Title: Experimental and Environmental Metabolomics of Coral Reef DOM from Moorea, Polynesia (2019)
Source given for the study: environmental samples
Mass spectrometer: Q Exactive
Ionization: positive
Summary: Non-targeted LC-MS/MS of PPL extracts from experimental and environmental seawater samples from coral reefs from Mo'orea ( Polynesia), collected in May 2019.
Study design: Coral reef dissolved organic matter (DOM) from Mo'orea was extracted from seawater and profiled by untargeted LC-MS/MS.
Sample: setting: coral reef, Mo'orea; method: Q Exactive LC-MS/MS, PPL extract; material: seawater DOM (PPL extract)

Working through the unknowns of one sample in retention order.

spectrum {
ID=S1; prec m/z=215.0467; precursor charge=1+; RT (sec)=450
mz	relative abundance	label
93.0699	999	C7H9+ loss of C2H3O4P
133.1012	641
123.1168	529
107.0855	463	C8H11+ loss of CHO4P
175.0155	299	C6H8O4P+ loss of C3H4
187.0155	284	C7H8O4P+ loss of C2H4
125.0961	279
215.0480	262	C9H12O4P+ (precursor)
151.1118	251
95.0855	180	C7H11+ loss of C2HO4P
}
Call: C9H12O4P+; most likely C9H11O4P as [M+H]+. No structure assigned. Confidence 0.89.

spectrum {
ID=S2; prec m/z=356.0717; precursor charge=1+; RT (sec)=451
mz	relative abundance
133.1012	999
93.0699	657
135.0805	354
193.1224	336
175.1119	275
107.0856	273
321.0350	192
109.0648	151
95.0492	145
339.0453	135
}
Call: Formula candidates: C16H19ClNO4S+ (97% of fragment height). Mass differences fit NH3 to 339.0453, H2O + NH3 to 321.0350. Low-mass fragments fit 135.0805 C9H11O+, 133.1012 C10H13+, 109.0648 C7H9O+, 107.0856 C8H11+, 95.0492 C6H7O+, 93.0699 C7H9+.

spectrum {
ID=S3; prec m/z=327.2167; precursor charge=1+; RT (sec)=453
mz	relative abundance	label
155.1068	999	C9H15O2+ loss of C9H16O3
139.1118	539	C9H15O+ loss of C9H16O4
97.0649	320	C6H9O+
83.0493	208	C5H7O+
137.0962	200	C9H13O+ loss of C9H18O4
95.0856	143	C7H11+
109.0649	126	C7H9O+
127.0754	120	C7H11O2+
99.0441	111	C5H7O2+
93.0700	88	C7H9+
}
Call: C18H31O5+; most likely C18H30O5 as [M+H]+. No structure assigned. Confidence 0.86.

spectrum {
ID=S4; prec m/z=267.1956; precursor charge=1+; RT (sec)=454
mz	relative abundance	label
249.1305	999
249.1848	467	C16H25O2+ loss of H2O
267.1955	435	C16H27O3+ (precursor)
213.1638	379	C16H21+ loss of 3 H2O
193.0682	358
231.1744	206	C16H23O+ loss of 2 H2O
200.1560	188	C15H20+•
139.1117	174	C9H15O+ loss of C7H12O2
111.0805	138	C7H11O+ loss of C9H16O2
216.1510	130	C15H20O+•
}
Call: C16H27O3+; most likely C16H26O3 as [M+H]+. No structure assigned. Confidence 0.75.

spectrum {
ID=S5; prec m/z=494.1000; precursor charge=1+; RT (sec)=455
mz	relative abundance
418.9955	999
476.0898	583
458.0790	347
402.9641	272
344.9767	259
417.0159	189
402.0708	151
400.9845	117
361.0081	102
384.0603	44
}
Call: Mass differences fit H2O to 476.0898, 2 H2O to 458.0790.

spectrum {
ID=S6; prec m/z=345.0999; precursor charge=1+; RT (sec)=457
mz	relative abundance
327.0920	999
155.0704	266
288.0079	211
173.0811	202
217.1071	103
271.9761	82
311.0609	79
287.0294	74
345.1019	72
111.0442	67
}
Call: Low-mass fragments fit 173.0811 C8H13O4+, 155.0704 C8H11O3+, 111.0442 C6H7O2+.

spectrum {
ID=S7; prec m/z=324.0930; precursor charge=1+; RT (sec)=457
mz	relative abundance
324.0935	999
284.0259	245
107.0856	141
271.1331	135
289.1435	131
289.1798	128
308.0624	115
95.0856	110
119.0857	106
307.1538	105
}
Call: Low-mass fragments fit 119.0857 C9H11+, 107.0856 C8H11+, 95.0856 C7H11+.

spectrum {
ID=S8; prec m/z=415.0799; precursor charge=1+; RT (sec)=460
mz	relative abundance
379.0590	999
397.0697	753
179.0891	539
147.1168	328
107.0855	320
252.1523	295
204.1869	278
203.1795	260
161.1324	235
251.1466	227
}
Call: Formula candidates: C16H24BrN4O2S+ (100% of fragment height). Mass differences fit H2O to 397.0697, 2 H2O to 379.0590. Low-mass fragments fit 161.1324 C12H17+, 147.1168 C11H15+, 107.0855 C8H11+.
